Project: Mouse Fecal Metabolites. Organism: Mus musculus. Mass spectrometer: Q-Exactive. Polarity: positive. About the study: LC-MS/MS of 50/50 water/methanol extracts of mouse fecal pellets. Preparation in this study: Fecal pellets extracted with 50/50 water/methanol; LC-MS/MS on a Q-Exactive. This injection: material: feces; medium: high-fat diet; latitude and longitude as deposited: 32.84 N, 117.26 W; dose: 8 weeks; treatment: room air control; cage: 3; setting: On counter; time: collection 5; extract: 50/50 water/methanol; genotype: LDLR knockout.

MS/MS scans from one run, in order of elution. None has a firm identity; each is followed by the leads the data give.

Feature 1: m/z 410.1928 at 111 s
(70.0654,399) (C4H8N+) | (72.0810,250) (C4H10N+) | (84.0444,99) (C4H6NO+) | (84.0808,108) (C5H10N+) | (86.0965,999) (C5H12N+) | (120.0823,127) | (129.1026,98) (C6H13N2O+) | (136.0759,696) (C8H10NO+) | (182.0840,152) (C12H10N2+•) | (183.1129,126) (C9H15N2O2+) | (201.1237,250) (C9H17N2O3+) | (215.1425,131) (C15H19O+) | (229.1183,213) (C10H17N2O4+) | (265.1177,140) (C13H17N2O4+)
Call: Tentatively Ile-Asp-Tyr, CCC(C)C(N)C(=O)NC(CC(=O)O)C(=O)NC(Cc1ccc(O)cc1)C(=O)O or a related isomer (C19H27N3O7, [M+H]+). Class: Polypeptides. (p = 0.52).
Candidates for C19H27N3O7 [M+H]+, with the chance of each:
Ile-Asp-Tyr, CCC(C)C(N)C(=O)NC(CC(=O)O)C(=O)NC(Cc1ccc(O)cc1)C(=O)O 0.37
Leu-Asp-Tyr, CC(C)CC(N)C(=O)NC(CC(=O)O)C(=O)NC(Cc1ccc(O)cc1)C(=O)O 0.08
something else 0.55

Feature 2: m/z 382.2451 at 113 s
(70.0654,185) (C4H8N+) | (72.0810,127) (C4H10N+) | (86.0964,405) (C5H12N+) | (110.0713,999) (C5H8N3+) | (116.0707,66) (C5H10NO2+) | (120.0809,117) (C8H10N+) | (136.0758,90) (C8H10NO+) | (138.0662,88) (C6H8N3O+) | (173.1286,146) (C8H17N2O2+) | (178.1340,207) (C10H16N3+) | (223.1553,579) (C11H19N4O+) | (224.1587,88) | (251.1498,423) (C12H19N4O2+) | (382.2470,131) (C18H32N5O4+ (precursor))
Call: Tentatively CCC(C)C(NC(=O)C(Cc1cnc[nH]1)NC(=O)C(N)CC(C)C)C(=O)O or a related isomer (C18H31N5O4, [M+H]+). Class: Polypeptides. (p = 0.52)

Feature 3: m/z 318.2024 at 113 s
(70.0654,176) (C4H8N+) | (72.0810,320) (C4H10N+) | (86.0964,999) (C5H12N+) | (87.0562,114) (C3H7N2O+) | (104.0527,114) | (120.0808,126) (C8H10N+) | (143.1180,528) (C7H15N2O+) | (150.0584,257) | (159.1127,624) (C7H15N2O2+) | (171.1152,118) | (173.1285,778) (C8H17N2O2+) | (187.1078,182) (C8H15N2O3+) | (201.1236,223) (C9H17N2O3+) | (205.1183,126) (C8H17N2O4+)
Call: Tentatively Ser-Val-Leu, CC(C)CC(NC(=O)C(NC(=O)C(N)CO)C(C)C)C(=O)O or a related isomer (C14H27N3O5, [M+H]+). Class: Carboxylic acids and derivatives. (p = 0.51).
Candidates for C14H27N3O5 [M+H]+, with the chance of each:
Ser-Val-Ile, CCC(C)C(NC(=O)C(NC(=O)C(N)CO)C(C)C)C(=O)O 0.20
Ser-Val-Leu, CC(C)CC(NC(=O)C(NC(=O)C(N)CO)C(C)C)C(=O)O 0.15
Ser-Leu-Val, CC(C)CC(NC(=O)C(N)CO)C(=O)NC(C(=O)O)C(C)C 0.07
something else 0.58

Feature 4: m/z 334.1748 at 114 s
(70.0654,603) (C4H8N+) | (72.0810,159) (C4H10N+) | (86.0965,999) (C5H12N+) | (110.0714,87) (C5H8N3+) | (116.0706,103) (C5H10NO2+) | (120.0809,340) (C8H10N+) | (141.1024,139) (C7H13N2O+) | (150.0584,160) | (157.1335,456) (C8H17N2O+) | (169.0972,122) (C8H13N2O2+) | (185.1287,159) (C9H17N2O2+) | (187.1079,111) (C8H15N2O3+) | (233.1646,86) (C14H21N2O+) | (316.1904,158)
Call: Ion formula probably C17H24N3O4+. (p = 0.64)

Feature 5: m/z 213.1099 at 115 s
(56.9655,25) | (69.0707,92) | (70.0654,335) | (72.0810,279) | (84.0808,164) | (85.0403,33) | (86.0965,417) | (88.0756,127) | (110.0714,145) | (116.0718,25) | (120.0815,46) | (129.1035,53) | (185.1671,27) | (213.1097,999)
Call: By mass alone: 120.0815 C8H10N+, 88.0756 C4H10NO+, 84.0808 C5H10N+, 72.0810 C4H10N+, 70.0654 C4H8N+, 69.0707 C5H9+. Commonly read as 84.0808 (lysine or pipecolate immonium), 70.0654 (proline immonium), though other structures fit. No confident formula. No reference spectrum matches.

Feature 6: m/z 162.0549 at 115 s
(80.9451,92) | (84.9598,39) | (115.9700,31) | (116.9662,298) | (120.0445,999) (C7H6NO+) | (121.0286,153) (C7H5O2+) | (121.0478,88) | (131.0495,34) | (135.0808,34) | (138.9861,64) | (139.9823,738) | (140.9845,36) | (162.0548,172) (C9H8NO2+ (precursor))
Call: Likely 4-Acetamidobenzoic acid, CC(=O)Nc1ccc(C(=O)O)cc1 (C9H9NO3, [M+H-H2O]+). (p = 0.80).
Candidates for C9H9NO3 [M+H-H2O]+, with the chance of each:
4-Acetamidobenzoic acid, CC(=O)Nc1ccc(C(=O)O)cc1 0.80
N-Acetylanthranilic acid, CC(=O)Nc1ccccc1C(=O)O 0.04
something else 0.16

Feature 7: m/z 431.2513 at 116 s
(70.0654,239) (C4H8N+) | (72.0810,999) (C4H10N+) | (86.0965,843) (C5H12N+) | (110.0712,109) (C5H8N3+) | (120.0808,98) (C8H10N+) | (132.1019,92) (C6H14NO2+) | (136.0761,126) (C8H10NO+) | (187.1104,146) (C11H13N3+•) | (201.0871,98) (C8H13N2O4+) | (201.1236,98) (C9H17N2O3+) | (215.1024,119) (C9H15N2O4+) | (217.1548,89) (C10H21N2O3+) | (229.1179,123) (C10H17N2O4+) | (231.1698,86) (C11H23N2O3+)
Call: Tentatively CCC(C)C(N)C(=O)NC(C)C(=O)NC(C(=O)NC(CCC(=O)O)C(=O)O)C(C)C or a related isomer (C19H34N4O7, [M+H]+). (p = 0.51)

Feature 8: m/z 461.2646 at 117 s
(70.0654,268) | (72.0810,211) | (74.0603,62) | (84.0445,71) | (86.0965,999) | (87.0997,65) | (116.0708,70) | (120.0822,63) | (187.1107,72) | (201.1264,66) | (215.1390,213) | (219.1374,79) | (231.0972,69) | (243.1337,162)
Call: By mass alone: 116.0708 C5H10NO2+, 86.0965 C5H12N+, 84.0445 C4H6NO+, 74.0603 C3H8NO+, 72.0810 C4H10N+, 70.0654 C4H8N+. Commonly read as 86.0965 (leucine or isoleucine immonium), 70.0654 (proline immonium), though other structures fit. Formula candidates: C25H37N2O6+ 0.26. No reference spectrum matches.

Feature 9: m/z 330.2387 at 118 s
(70.0654,118) (C4H8N+) | (72.0810,600) (C4H10N+) | (74.0602,109) (C3H8NO+) | (86.0964,999) (C5H12N+) | (128.1070,74) (C7H14NO+) | (173.1285,175) (C8H17N2O2+) | (185.1649,638) (C10H21N2O+) | (186.1684,83) | (187.1442,121) (C9H19N2O2+) | (201.1235,160) (C9H17N2O3+) | (213.1598,231) (C11H21N2O2+) | (215.1389,109) (C10H19N2O3+) | (219.1339,62) (C9H19N2O4+) | (233.1493,91) (C10H21N2O4+)
Call: Likely formula C16H31N3O4 ([M+H]+, ion C16H32N3O4+). (p = 0.96).
Candidates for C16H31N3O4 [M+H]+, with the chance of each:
Leu-Val-Val, CC(C)CC(N)C(=O)NC(C(=O)NC(C(=O)O)C(C)C)C(C)C 0.11
Ile-Val-Val, CCC(C)C(N)C(=O)NC(C(=O)NC(C(=O)O)C(C)C)C(C)C 0.05
Val-Ile-Val, CCC(C)C(NC(=O)C(N)C(C)C)C(=O)NC(C(=O)O)C(C)C 0.05
Val-Leu-Val, CC(C)CC(NC(=O)C(N)C(C)C)C(=O)NC(C(=O)O)C(C)C 0.03
something else 0.76

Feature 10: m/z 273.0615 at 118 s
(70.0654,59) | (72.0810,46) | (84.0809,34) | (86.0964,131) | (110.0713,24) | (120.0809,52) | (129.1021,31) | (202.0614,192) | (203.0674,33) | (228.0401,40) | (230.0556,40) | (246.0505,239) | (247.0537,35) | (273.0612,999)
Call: Likely metal adduct ion. (p = 0.66)

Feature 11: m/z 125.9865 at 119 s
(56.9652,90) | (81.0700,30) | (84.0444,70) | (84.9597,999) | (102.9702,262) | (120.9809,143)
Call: Likely calcium adduct ion: CaC3H4NO2+. (p = 0.65)

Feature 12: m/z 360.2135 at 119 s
(70.0654,86) (C4H8N+) | (72.0810,999) (C4H10N+) | (84.0445,73) (C4H6NO+) | (86.0965,765) (C5H12N+) | (102.0550,143) (C4H8NO2+) | (132.1020,81) (C6H14NO2+) | (183.1130,80) (C9H15N2O2+) | (185.1650,71) (C10H21N2O+) | (197.1287,114) (C10H17N2O2+) | (201.1236,321) (C9H17N2O3+) | (215.1389,145) (C10H19N2O3+) | (229.1181,362) (C10H17N2O4+) | (231.1702,92) (C11H23N2O3+) | (243.1336,259) (C11H19N2O4+)
Call: Likely formula C16H29N3O6 ([M+H]+, ion C16H30N3O6+). (p = 1.00).
Candidates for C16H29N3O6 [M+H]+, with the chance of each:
Val-Glu-Ile, CCC(C)C(NC(=O)C(CCC(=O)O)NC(=O)C(N)C(C)C)C(=O)O 0.07
Glu-Val-Ile, CCC(C)C(NC(=O)C(NC(=O)C(N)CCC(=O)O)C(C)C)C(=O)O 0.03
something else 0.90

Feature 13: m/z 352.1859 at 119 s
(70.0654,196) (C4H8N+) | (72.0810,183) (C4H10N+) | (84.0808,83) (C5H10N+) | (86.0965,548) (C5H12N+) | (120.0808,245) (C8H10N+) | (132.1021,151) (C6H14NO2+) | (136.0759,999) (C8H10NO+) | (137.0794,92) | (143.1182,109) (C7H15N2O+) | (193.0974,948) (C10H13N2O2+) | (194.1010,116) | (221.0920,129) (C11H13N2O3+) | (241.1154,78) | (253.1520,70)
Call: Tentatively Gly-Tyr-Ile, CCC(C)C(NC(=O)C(Cc1ccc(O)cc1)NC(=O)CN)C(=O)O or a related isomer (C17H25N3O5, [M+H]+). (p = 0.52).
Candidates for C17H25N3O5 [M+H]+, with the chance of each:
Gly-Tyr-Ile, CCC(C)C(NC(=O)C(Cc1ccc(O)cc1)NC(=O)CN)C(=O)O 0.08
Gly-Tyr-Leu, CC(C)CC(NC(=O)C(Cc1ccc(O)cc1)NC(=O)CN)C(=O)O 0.05
Gly-Leu-Tyr, CC(C)CC(NC(=O)CN)C(=O)NC(Cc1ccc(O)cc1)C(=O)O 0.04
something else 0.83

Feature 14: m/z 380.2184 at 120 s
(70.0654,234) (C4H8N+) | (72.0810,307) (C4H10N+) | (86.0965,999) (C5H12N+) | (110.0713,717) (C5H8N3+) | (120.0809,738) (C8H10N+) | (129.1023,77) (C6H13N2O+) | (136.0759,514) (C8H10NO+) | (173.1286,207) (C8H17N2O2+) | (178.1339,151) (C10H16N3+) | (223.1081,180) (C11H15N2O3+) | (223.1553,430) (C10H23O5+) | (233.1649,353) (C14H21N2O+) | (235.1440,247) (C13H19N2O2+) | (251.1499,345)
Call: Tentatively Leu-Phe-Thr, CC(C)CC(N)C(=O)NC(Cc1ccccc1)C(=O)NC(C(=O)O)C(C)O or a related isomer (C19H29N3O5, [M+H]+). (p = 0.52).
Candidates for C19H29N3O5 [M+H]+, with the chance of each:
Ile-Phe-Thr, CCC(C)C(N)C(=O)NC(Cc1ccccc1)C(=O)NC(C(=O)O)C(C)O 0.11
Leu-Phe-Thr, CC(C)CC(N)C(=O)NC(Cc1ccccc1)C(=O)NC(C(=O)O)C(C)O 0.10
something else 0.79

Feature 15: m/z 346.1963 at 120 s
(70.0654,375) (C4H8N+) | (72.0810,749) (C4H10N+) | (84.0809,168) (C5H10N+) | (86.0965,999) (C5H12N+) | (110.0713,130) (C5H8N3+) | (120.0809,183) (C8H10N+) | (129.1023,178) (C6H13N2O+) | (143.1181,114) (C7H15N2O+) | (183.1132,116) (C9H15N2O2+) | (187.1080,165) (C8H15N2O3+) | (201.1236,240) (C9H17N2O3+) | (204.1754,109) (C14H22N+) | (215.1034,131) (C9H15N2O4+) | (267.2062,250)
Call: Ion formula probably C15H28N3O6+. (p = 0.63).
Candidates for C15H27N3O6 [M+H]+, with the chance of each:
Leu-Asp-Val, CC(C)CC(N)C(=O)NC(CC(=O)O)C(=O)NC(C(=O)O)C(C)C 0.15
Val-Asp-Leu, CC(C)CC(NC(=O)C(CC(=O)O)NC(=O)C(N)C(C)C)C(=O)O 0.09
Val-Asp-Ile, CCC(C)C(NC(=O)C(CC(=O)O)NC(=O)C(N)C(C)C)C(=O)O 0.08
Ile-Asp-Val, CCC(C)C(N)C(=O)NC(CC(=O)O)C(=O)NC(C(=O)O)C(C)C 0.06
Asp-Ile-Val, CCC(C)C(NC(=O)C(N)CC(=O)O)C(=O)NC(C(=O)O)C(C)C 0.05
something else 0.57

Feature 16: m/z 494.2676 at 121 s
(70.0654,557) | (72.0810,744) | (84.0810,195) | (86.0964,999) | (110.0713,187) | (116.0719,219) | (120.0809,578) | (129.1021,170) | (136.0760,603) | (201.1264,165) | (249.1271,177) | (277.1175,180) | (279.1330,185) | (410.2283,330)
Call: By mass alone: 120.0809 C8H10N+, 86.0964 C5H12N+, 84.0810 C5H10N+, 72.0810 C4H10N+, 70.0654 C4H8N+. Commonly read as 120.0809 (phenylalanine immonium), 86.0964 (leucine or isoleucine immonium), 84.0810 (lysine or pipecolate immonium), though other structures fit. No confident formula. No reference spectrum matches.

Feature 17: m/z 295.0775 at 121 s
(58.9954,112) (C2H3S+) | (72.0810,28) | (84.0808,32) (C5H10N+) | (86.0965,50) (C5H12N+) | (86.9899,114) (C3H3OS+) | (108.0114,336) (C2H6NO2S+) | (126.0220,513) (C2H8NO3S+) | (136.0758,40) (C8H10NO+) | (142.0686,232) (C7H12NS+) | (193.9942,80) (C5H8NO3S2+) | (212.0046,713) (C5H10NO4S2+) | (213.0073,61) | (213.9998,49) (C8H8NO2S2+) | (295.0772,999) (C10H19N2O4S2+ (precursor))
Call: Likely formula C10H18N2O4S2 ([M+H]+, ion C10H19N2O4S2+). Class: Carboxylic acids and derivatives. (p = 0.81).
Candidates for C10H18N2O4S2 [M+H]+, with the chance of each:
CCC(C)C1=NC(C(=O)NCCS(=O)(=O)O)CS1 0.48
something else 0.52

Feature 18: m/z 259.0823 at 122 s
(70.0654,11) | (72.0810,13) | (84.0808,10) | (86.0965,20) | (120.0809,9) | (170.0712,33) (C10H8N3+) | (188.0820,123) (C10H10N3O+) | (189.0853,15) | (214.0611,15) (C11H8N3O2+) | (216.0774,21) (C11H10N3O2+) | (232.0715,133) (C11H10N3O3+) | (233.0746,20) | (234.0873,13) | (259.0821,999) (C12H11N4O3+ (precursor))
Call: Likely formula C12H10N4O3 ([M+H]+, ion C12H11N4O3+). Class: Pteridines and derivatives. (p = 0.85).
Candidates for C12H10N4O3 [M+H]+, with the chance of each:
11-hydroxylumichrome, Cc1cc2nc3[nH]c(=O)[nH]c(=O)c3nc2cc1CO 0.17
8-methoxy-7-methyl-1H-benzo[g]pteridine-2,4-dione, COc1cc2nc3[nH]c(=O)[nH]c(=O)c3nc2cc1C 0.04
8-(hydroxymethyl)-7-methyl-1H-benzo[g]pteridine-2,4-dione, Cc1cc2nc3c(=O)[nH]c(=O)nc-3[nH]c2cc1CO (in silico) 0.03
something else 0.76

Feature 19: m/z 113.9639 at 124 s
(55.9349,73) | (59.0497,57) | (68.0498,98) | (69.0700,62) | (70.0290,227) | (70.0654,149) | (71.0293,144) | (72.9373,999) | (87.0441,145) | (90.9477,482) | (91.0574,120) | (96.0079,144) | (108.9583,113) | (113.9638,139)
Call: Likely iron adduct ion: FeC2H4NO+. (p = 0.97)

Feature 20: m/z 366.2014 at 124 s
(70.0654,364) (C4H8N+) | (72.0810,287) (C4H10N+) | (74.0603,111) (C3H8NO+) | (84.0809,112) (C5H10N+) | (86.0965,734) (C5H12N+) | (101.0710,156) (C4H9N2O+) | (110.0713,127) (C5H8N3+) | (120.0809,401) (C8H10N+) | (129.1024,118) (C6H13N2O+) | (136.0759,999) (C8H10NO+) | (143.1180,107) (C7H15N2O+) | (173.1286,334) (C8H17N2O2+) | (207.1129,557) (C11H15N2O2+) | (221.1285,501) (C12H17N2O2+)
Call: Tentatively Ala-Tyr-Ile, CCC(C)C(NC(=O)C(Cc1ccc(O)cc1)NC(=O)C(C)N)C(=O)O or a related isomer (C18H27N3O5, [M+H]+). (p = 0.52)

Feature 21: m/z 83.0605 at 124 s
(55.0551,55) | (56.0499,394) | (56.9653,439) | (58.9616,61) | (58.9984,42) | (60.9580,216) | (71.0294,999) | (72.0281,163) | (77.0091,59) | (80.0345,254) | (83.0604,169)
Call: Composition C4H7N2+; not identified further. This scan alone may not settle the call. Much of the strong signal is not assigned to this ion.

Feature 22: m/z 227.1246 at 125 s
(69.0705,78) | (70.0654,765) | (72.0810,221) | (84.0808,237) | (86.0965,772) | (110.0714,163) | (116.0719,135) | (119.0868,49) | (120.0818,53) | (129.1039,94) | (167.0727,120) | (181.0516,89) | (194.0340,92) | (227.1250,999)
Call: By mass alone: 69.0705 C5H9+. No confident formula. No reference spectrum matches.

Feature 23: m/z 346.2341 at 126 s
(70.0654,64) (C4H8N+) | (72.0810,77) (C4H10N+) | (74.0602,70) (C3H8NO+) | (84.0444,34) | (86.0965,326) (C5H12N+) | (101.0710,140) (C4H9N2O+) | (120.0809,39) | (132.1021,30) | (142.1228,59) (C8H16NO+) | (143.1197,47) | (187.1443,999) (C9H19N2O2+) | (188.1478,105) | (215.1390,195) (C10H19N2O3+)
Call: Tentatively Thr-Leu-Ile, CCC(C)C(NC(=O)C(CC(C)C)NC(=O)C(N)C(C)O)C(=O)O or a related isomer (C16H31N3O5, [M+H]+). Class: Polypeptides. (p = 0.52).
Candidates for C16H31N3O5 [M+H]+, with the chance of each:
Thr-Ile-Ile, CCC(C)C(NC(=O)C(NC(=O)C(N)C(C)O)C(C)CC)C(=O)O 0.13
Thr-Ile-Leu, CCC(C)C(NC(=O)C(N)C(C)O)C(=O)NC(CC(C)C)C(=O)O 0.07
Thr-Leu-Ile, CCC(C)C(NC(=O)C(CC(C)C)NC(=O)C(N)C(C)O)C(=O)O 0.05
something else 0.75

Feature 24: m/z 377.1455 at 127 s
(57.0340,73) (C3H5O+) | (69.0338,113) (C4H5O+) | (70.0654,265) (C4H8N+) | (72.0810,191) (C4H10N+) | (86.0965,423) (C5H12N+) | (99.0441,88) (C5H7O2+) | (104.0529,139) | (120.0808,97) (C8H10N+) | (164.1070,103) (C10H14NO+) | (200.1277,73) | (243.0873,999) | (244.0907,145) | (323.1961,296) | (377.1455,958) (C17H21N4O6+ (precursor))
Call: Likely Riboflavin, Cc1cc2nc3c(=O)[nH]c(=O)nc-3n(CC(O)C(O)C(O)CO)c2cc1C (C17H20N4O6, [M+H]+). Class: Pteridines and derivatives. (p = 0.81).
Candidates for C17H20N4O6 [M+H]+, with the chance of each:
Riboflavin, Cc1cc2nc3c(=O)[nH]c(=O)nc-3n(CC(O)C(O)C(O)CO)c2cc1C 0.81
Cc1cc2nc3[nH]c(=O)n(CC(O)C(O)C(O)CO)c(=O)c3nc2cc1C 0.04
something else 0.15

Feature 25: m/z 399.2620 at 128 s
(70.0654,999) (C4H8N+) | (72.0810,219) (C4H10N+) | (84.0445,48) (C4H6NO+) | (84.0807,59) (C5H10N+) | (86.0965,381) (C5H12N+) | (110.0713,51) (C5H8N3+) | (120.0808,135) (C8H10N+) | (129.1021,56) (C6H13N2O+) | (136.0760,48) (C8H10NO+) | (143.1180,122) (C7H15N2O+) | (157.1337,64) (C8H17N2O+) | (215.1390,368) (C10H19N2O3+) | (229.1545,865) (C11H21N2O3+) | (230.1578,115)
Call: Tentatively CCC(C)C(NC(=O)C1CCCN1C(=O)C(NC(=O)C(C)N)C(C)C)C(=O)O or a related isomer (C19H34N4O5, [M+H]+). Class: Polypeptides. (p = 0.52).
Candidates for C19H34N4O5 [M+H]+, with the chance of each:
CCC(C)C(NC(=O)C1CCCN1C(=O)C(NC(=O)C(C)N)C(C)C)C(=O)O 0.12
CCC(C)C(NC(=O)C1CCCN1C(=O)C(C)NC(=O)C(N)C(C)C)C(=O)O (in silico) 0.04
something else 0.84

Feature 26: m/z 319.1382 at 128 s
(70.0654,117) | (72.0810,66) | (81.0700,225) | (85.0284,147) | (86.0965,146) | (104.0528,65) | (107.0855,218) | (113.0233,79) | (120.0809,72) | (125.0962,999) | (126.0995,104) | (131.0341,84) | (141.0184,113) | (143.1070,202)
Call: Losses from the precursor: C6H8O6 to 143.1070. By mass alone: 143.1070 C8H15O2+, 120.0809 C8H10N+, 113.0233 C5H5O3+, 107.0855 C8H11+, 86.0965 C5H12N+, 85.0284 C4H5O2+, 81.0700 C6H9+, 72.0810 C4H10N+, 70.0654 C4H8N+. No confident formula. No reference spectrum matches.

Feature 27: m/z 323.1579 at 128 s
(70.0654,40) (C4H8N+) | (72.0810,112) (C4H10N+) | (86.0964,80) (C5H12N+) | (120.0809,119) (C8H10N+) | (124.0758,999) (C7H10NO+) | (125.0792,88) | (129.1023,150) (C6H13N2O+) | (157.0971,34) | (166.0863,55) (C9H12NO2+) | (211.1053,43)
Call: Ion formula probably C16H23N2O5+. (p = 0.70)

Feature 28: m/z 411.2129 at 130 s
(70.0654,626) (C4H8N+) | (72.0810,355) (C4H10N+) | (84.0807,156) (C5H10N+) | (86.0965,999) (C5H12N+) | (96.0444,147) (C5H6NO+) | (110.0714,178) | (120.0808,444) (C8H10N+) | (129.1026,147) (C6H13N2O+) | (136.0759,587) (C8H10NO+) | (164.1071,269) (C10H14NO+) | (198.0915,197) (C13H12NO+) | (200.1312,268) (C13H16N2+•) | (357.1806,848) (C20H25N2O4+) | (358.1834,232)
Call: Likely formula C20H30N2O7 ([M+H]+, ion C20H31N2O7+). This scan alone may not settle the call. (p = 0.74)

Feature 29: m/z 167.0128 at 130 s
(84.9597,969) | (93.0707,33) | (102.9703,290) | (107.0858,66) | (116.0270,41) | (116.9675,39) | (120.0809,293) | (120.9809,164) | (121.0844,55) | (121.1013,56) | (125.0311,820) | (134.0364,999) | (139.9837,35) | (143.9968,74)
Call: Likely calcium adduct ion: CaC5H7N2O2+. This scan alone may not settle the call. (p = 0.84)
